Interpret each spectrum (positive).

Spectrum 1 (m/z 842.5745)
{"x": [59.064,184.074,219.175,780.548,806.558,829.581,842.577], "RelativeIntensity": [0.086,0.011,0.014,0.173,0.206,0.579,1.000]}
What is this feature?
Best ion formula, uncertain: C50H76N5O6+. This ion alone may not settle the call. Eluted at 351 s.

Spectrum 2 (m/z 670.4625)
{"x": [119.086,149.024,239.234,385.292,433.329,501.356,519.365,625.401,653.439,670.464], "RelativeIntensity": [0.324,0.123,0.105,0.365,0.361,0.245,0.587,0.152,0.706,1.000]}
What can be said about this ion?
Best ion formula, uncertain: C40H64NO7+. Estimated probability 0.62. Eluted at 311 s.
Assigned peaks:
  670.464 = precursor
  653.439 = C40H61O7+ loss of NH3
  519.365 = C31H51O6+
  501.356 = C31H49O5+
  433.329 = C27H45O4+
  385.292 = C22H41O5+
  149.024 = C8H5O3+
  119.086 = C9H11+

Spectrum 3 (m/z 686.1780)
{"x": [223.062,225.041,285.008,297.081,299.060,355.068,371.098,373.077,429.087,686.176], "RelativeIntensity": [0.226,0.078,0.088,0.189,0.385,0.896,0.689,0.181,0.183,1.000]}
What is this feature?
Likely siloxane background ion. Estimated probability 0.95. Eluted at 368 s.

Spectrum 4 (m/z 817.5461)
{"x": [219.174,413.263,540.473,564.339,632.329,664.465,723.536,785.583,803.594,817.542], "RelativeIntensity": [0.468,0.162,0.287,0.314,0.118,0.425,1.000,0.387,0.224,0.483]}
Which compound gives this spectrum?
Best ion formula, uncertain: C48H73N4O7+. This scan alone may not settle the call. Estimated probability 0.65. Eluted at 323 s.
Assigned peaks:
  817.542 = precursor
  664.465 = C40H62N3O5+
  632.329 = C36H46N3O7+
  564.339 = C33H46N3O5+
  413.263 = C21H37N2O6+
  219.174 = C15H23O+

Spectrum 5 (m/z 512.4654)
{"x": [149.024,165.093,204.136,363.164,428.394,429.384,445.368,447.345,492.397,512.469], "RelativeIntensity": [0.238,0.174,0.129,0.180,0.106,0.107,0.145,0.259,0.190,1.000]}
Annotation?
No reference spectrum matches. Formula: undetermined. Eluted at 340 s.

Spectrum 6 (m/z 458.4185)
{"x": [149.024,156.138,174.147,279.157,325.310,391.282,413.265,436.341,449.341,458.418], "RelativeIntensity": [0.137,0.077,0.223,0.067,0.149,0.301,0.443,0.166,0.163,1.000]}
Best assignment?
The ion is C27H56NO4+. This scan alone may not settle the call. Some main peaks are unassigned, so the spectrum may be mixed. Eluted at 312 s.

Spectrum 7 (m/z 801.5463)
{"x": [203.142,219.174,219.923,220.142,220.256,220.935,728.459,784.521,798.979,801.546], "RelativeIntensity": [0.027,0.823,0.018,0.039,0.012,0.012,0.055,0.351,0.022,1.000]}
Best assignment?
[M+NH4]+ of C48H69N3O6; best candidate, uncertain: Irganox 3114, CC(C)(C)c1cc(Cn2c(=O)n(Cc3cc(C(C)(C)C)c(O)c(C(C)(C)C)c3)c(=O)n(Cc3cc(C(C)(C)C)c(O)c(C(C)(C)C)c3)c2=O)cc(C(C)(C)C)c1O. Likely class: Benzene and substituted derivatives. Estimated probability 0.66. Eluted at 346 s.
Assigned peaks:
  801.546 = precursor
  784.521 = C48H70N3O6+ loss of NH3
  728.459 = C44H62N3O6+ loss of C4H11N
  219.174 = C15H23O+
Possible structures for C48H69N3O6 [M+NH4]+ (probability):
  Irganox 3114, CC(C)(C)c1cc(Cn2c(=O)n(Cc3cc(C(C)(C)C)c(O)c(C(C)(C)C)c3)c(=O)n(Cc3cc(C(C)(C)C)c(O)c(C(C)(C)C)c3)c2=O)cc(C(C)(C)C)c1O, p=66%
  other, p=34%

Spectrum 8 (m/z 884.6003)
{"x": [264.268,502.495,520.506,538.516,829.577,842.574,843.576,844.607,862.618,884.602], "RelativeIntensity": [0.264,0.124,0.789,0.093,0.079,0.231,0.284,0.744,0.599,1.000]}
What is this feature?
Best ion formula, uncertain: C46H87NNaO13+. Estimated probability 0.61. Eluted at 351 s.
Assigned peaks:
  884.602 = precursor
  538.516 = C34H68NO3+
  264.268 = C18H34N+

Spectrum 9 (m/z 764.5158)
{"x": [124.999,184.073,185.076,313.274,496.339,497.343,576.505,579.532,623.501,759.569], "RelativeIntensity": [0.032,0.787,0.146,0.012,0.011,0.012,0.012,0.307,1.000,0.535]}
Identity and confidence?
The ion is C43H75NO8P+. Eluted at 381 s.

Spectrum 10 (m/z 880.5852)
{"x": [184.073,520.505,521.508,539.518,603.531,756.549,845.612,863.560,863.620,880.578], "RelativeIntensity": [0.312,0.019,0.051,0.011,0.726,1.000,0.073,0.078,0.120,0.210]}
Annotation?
Best ion formula, uncertain: C45H87NO13P+. Eluted at 354 s.

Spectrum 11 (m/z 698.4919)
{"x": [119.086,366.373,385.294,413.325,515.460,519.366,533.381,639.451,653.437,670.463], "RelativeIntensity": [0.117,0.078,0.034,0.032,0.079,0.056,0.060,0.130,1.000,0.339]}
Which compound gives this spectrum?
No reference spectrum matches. Formula candidates: C42H68NO7+ (score 0.11, explains 94%). Precursor loses C2H4 to 670.463, C2H7N to 653.437. Low-mass fragments fit 119.086 C9H11+. Eluted at 328 s.

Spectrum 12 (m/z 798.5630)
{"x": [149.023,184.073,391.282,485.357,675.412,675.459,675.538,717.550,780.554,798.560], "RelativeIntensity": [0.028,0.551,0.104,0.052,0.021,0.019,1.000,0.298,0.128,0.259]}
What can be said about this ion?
The ion is C44H81NO9P+. Eluted at 308 s.

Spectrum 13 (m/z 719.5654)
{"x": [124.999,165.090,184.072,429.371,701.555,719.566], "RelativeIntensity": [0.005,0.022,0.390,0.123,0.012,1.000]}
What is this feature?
Ion C39H80N2O7P+, likely [M+H]+ of C39H79N2O7P; structure open. Estimated probability 0.88. Eluted at 342 s.
Assigned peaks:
  719.566 = precursor
  429.371 = C24H49N2O4+
  184.072 = C5H15NO4P+
  165.090 = C10H13O2+

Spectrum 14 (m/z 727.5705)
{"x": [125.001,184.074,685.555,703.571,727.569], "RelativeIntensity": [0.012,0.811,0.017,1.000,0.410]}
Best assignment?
Best ion formula, uncertain: C41H80N2O6P+. Eluted at 350 s.

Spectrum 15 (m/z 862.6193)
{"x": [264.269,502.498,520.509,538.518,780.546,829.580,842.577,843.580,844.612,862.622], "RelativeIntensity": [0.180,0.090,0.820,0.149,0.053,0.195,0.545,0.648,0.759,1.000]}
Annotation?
Tentatively the lipid Hex2Cer 34:1;O2 (C46H87NO13, [M+H]+). Estimated probability 0.63. Eluted at 351 s.
Assigned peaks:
  862.622 = precursor
  844.612 = C46H86NO12+ loss of H2O
  780.546 = C40H78NO13+ loss of C6H10
  538.518 = C34H68NO3+
  520.509 = C34H66NO2+
  502.498 = C34H64NO+
  264.269 = C18H34N+

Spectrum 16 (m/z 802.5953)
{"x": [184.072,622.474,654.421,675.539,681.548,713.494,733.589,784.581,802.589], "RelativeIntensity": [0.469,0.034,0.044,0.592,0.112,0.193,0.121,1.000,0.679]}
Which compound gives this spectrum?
Tentatively the lipid PC 36:2;O (C44H84NO9P, [M+H]+). Estimated probability 0.64. Eluted at 315 s.
Assigned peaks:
  802.589 = precursor
  784.581 = C44H83NO8P+ loss of H2O
  713.494 = C39H72NO8P+•
  184.072 = C5H15NO4P+

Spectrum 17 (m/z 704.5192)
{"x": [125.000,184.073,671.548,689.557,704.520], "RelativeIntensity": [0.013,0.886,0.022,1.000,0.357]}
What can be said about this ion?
The ion is C38H75NO8P+. Eluted at 334 s.

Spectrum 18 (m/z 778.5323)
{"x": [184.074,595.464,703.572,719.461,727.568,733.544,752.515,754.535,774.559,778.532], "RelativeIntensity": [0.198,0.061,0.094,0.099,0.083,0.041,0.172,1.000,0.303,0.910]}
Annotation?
Best ion formula, uncertain: C44H77NO8P+. Eluted at 350 s.

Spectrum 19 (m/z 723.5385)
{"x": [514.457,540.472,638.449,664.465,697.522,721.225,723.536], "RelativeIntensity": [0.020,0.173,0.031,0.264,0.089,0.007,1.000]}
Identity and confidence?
Ion C39H77N2NaO6P+, likely [M+Na]+ of C39H77N2O6P; structure open. Likely class: Sphingolipids. Estimated probability 0.94. Eluted at 322 s.
Assigned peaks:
  723.536 = precursor
  697.522 = C37H75N2NaO6P+ loss of C2H2
  664.465 = C36H68NNaO6P+ loss of C3H9N
  638.449 = C34H66NNaO6P+ loss of C5H11N
  540.472 = C34H63NNaO2+
  514.457 = C32H61NNaO2+

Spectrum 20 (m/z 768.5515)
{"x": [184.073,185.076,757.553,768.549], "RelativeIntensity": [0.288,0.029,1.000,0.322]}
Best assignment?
Best ion formula, uncertain: C43H79NO8P+. Some main peaks are unassigned, so the spectrum may be mixed. Eluted at 356 s.

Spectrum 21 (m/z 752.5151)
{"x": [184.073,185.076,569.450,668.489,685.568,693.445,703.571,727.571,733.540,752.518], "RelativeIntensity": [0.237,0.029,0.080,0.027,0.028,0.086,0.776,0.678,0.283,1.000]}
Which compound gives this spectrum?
Best ion formula, uncertain: C40H76NNaO8P+. This ion alone may not settle the call. Some main peaks are unassigned, so the spectrum may be mixed. Eluted at 350 s.

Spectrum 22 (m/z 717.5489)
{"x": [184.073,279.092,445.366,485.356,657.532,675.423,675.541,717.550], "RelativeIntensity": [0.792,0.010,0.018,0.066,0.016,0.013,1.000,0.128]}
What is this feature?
Ion C39H78N2O7P+, likely [M+H]+ of C39H77N2O7P; structure open. Estimated probability 0.79. Eluted at 308 s.
Assigned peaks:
  717.550 = precursor
  675.541 = C37H76N2O6P+ loss of C2H2O
  184.073 = C5H15NO4P+

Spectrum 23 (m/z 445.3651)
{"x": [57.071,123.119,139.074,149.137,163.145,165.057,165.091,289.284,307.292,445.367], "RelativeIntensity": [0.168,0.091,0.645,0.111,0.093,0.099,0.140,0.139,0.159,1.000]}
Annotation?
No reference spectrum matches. Formula: undetermined. Eluted at 355 s.

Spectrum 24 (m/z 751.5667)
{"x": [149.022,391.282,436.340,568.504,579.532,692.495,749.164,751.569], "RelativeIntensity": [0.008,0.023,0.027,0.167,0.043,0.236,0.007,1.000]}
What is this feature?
Probably SM 36:2;O2, C41H81N2O6P, as [M+Na]+. Estimated probability 0.78. Eluted at 372 s.
Assigned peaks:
  751.569 = precursor
  692.495 = C38H72NNaO6P+ loss of C3H9N
  568.504 = C36H67NNaO2+

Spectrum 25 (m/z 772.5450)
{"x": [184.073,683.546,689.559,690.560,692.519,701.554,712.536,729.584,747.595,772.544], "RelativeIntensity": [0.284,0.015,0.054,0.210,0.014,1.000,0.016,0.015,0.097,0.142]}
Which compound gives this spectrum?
Best ion formula, uncertain: C42H79NO9P+. Eluted at 341 s.

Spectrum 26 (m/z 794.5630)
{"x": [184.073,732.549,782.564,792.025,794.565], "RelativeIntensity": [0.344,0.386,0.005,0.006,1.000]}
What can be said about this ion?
Best ion formula, uncertain: C45H81NO8P+. Eluted at 374 s.

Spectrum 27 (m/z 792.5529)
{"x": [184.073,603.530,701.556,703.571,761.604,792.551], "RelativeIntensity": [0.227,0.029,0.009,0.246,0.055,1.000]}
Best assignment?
Best ion formula, uncertain: C45H79NO8P+. This scan alone may not settle the call. Eluted at 359 s.

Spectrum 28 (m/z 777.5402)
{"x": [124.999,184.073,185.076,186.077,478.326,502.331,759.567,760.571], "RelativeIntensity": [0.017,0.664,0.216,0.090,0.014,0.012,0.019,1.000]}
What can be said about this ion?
Best ion formula, uncertain: C40H78N2O10P+. Some main peaks are unassigned, so the spectrum may be mixed. Eluted at 389 s.

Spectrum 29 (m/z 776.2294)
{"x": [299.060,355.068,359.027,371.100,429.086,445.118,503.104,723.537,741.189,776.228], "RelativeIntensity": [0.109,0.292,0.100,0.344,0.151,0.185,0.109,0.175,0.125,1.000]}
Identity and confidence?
Likely siloxane background ion. Estimated probability 0.95. Eluted at 334 s.

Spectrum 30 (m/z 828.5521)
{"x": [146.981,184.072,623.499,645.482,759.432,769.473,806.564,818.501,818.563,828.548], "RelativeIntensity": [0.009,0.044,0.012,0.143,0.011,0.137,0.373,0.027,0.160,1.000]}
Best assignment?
Best ion formula, uncertain: C46H80NNaO8P+. This scan alone may not settle the call. Eluted at 365 s.

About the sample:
Run type: pooled QC
Study: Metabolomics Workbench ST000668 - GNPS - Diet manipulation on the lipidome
